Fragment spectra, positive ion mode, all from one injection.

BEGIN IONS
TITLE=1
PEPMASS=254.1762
135.0800 999 C9H11O+
91.0542 697 C7H7+
79.0548 577 C6H7+
131.0858 520 C10H11+
121.0664 482
219.1387 456 C14H19O2+ loss of H2O + NH3
201.1274 437 C14H17O+ loss of 2 H2O + NH3
81.0707 380 C6H9+
67.0552 359 C5H7+
93.0703 329 C7H9+
159.1137 327
149.1292 317
77.0404 313
109.0671 305
107.0500 302 C7H7O+
119.0853 283 C9H11+
173.1356 277
145.1009 273 C11H13+
107.0872 235
105.0712 233 C8H9+
117.0701 228 C9H9+
183.1171 220 C14H15+ loss of H9NO3
87.0462 197
129.0699 184 C10H9+
191.1416 179
181.0758 175
163.1498 166 C12H19+ loss of C2H5NO3
95.0491 158 C6H7O+
END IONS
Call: Tentative composition C14H24NO3+. Eluted at 250 s.

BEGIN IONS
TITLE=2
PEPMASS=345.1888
345.1873 999 C15H30NaO7+ precursor
155.0696 258 C8H11O3+
67.0547 85 C5H7+
84.9585 58
111.0416 22 C4H8NaO2+
81.0685 19
69.0365 17
END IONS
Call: Likely formula C15H30O7 ([M+Na]+, ion C15H30NaO7+). This ion alone may not settle the call. Eluted at 256 s.

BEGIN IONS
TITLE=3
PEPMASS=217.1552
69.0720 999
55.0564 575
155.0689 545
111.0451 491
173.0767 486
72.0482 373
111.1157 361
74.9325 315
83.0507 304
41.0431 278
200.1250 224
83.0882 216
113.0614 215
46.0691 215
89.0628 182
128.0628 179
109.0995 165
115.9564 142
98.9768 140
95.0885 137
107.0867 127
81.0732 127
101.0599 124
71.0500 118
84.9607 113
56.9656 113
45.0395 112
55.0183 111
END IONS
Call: Small ions: 71.0500 C4H7O+, 55.0183 C3H3O+. Eluted at 258 s.

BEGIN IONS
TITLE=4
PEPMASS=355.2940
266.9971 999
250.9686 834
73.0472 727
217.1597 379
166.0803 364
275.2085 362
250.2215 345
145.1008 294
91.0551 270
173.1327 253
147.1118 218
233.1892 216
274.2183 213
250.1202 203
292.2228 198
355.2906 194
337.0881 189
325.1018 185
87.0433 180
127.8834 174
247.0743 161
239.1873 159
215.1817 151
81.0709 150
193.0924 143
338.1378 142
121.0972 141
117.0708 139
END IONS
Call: Small ions: 117.0708 C9H9+, 91.0551 C7H7+, 87.0433 C4H7O2+, 81.0709 C6H9+. Eluted at 268 s.

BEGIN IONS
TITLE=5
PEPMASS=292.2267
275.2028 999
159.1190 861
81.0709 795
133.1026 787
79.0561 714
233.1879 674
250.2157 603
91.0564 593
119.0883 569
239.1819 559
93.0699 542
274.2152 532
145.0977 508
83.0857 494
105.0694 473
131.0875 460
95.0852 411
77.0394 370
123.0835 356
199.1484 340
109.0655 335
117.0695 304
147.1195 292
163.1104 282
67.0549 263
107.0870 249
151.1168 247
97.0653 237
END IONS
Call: Precursor loses H2O to 274.2152, C2H2O to 250.2157. Small ions: 133.1026 C10H13+, 107.0870 C8H11+, 93.0699 C7H9+, 83.0857 C6H11+, 81.0709 C6H9+, 77.0394 C6H5+, 67.0549 C5H7+. Eluted at 269 s.

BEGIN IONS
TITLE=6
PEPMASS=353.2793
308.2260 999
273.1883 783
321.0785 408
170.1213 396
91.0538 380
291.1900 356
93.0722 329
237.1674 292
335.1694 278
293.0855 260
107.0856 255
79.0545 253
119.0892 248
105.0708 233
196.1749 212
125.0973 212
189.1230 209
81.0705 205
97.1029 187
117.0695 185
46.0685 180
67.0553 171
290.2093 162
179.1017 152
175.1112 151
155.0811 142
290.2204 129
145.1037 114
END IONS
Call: Small ions: 125.0973 C8H13O+, 107.0856 C8H11+, 105.0708 C8H9+, 81.0705 C6H9+, 79.0545 C6H7+, 67.0553 C5H7+. Eluted at 270 s.

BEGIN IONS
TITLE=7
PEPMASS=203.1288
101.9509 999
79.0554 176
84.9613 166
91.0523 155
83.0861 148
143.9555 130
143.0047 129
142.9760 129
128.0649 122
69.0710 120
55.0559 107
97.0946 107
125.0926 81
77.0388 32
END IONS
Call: Tentative composition C10H19O4+. This ion alone may not settle the call. Some main peaks are unassigned, so the spectrum may be mixed. Eluted at 271 s.

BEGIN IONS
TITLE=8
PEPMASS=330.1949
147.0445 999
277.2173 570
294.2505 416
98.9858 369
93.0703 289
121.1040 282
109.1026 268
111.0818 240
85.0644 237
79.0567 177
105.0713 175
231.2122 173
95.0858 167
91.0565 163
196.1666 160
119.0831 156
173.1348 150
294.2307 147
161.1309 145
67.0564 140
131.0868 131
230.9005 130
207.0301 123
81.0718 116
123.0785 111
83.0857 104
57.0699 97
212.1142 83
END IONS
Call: Small ions: 131.0868 C10H11+, 111.0818 C7H11O+, 109.1026 C8H13+, 105.0713 C8H9+, 95.0858 C7H11+, 93.0703 C7H9+, 83.0857 C6H11+, 57.0699 C4H9+. Eluted at 274 s.

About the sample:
Source given for the study: unidentified soil organisms
Instrument: TripleTOF 5600
Method: positive mode, TripleTOF 5600
Material: soil
Title: Nitrogen deposition soil samples
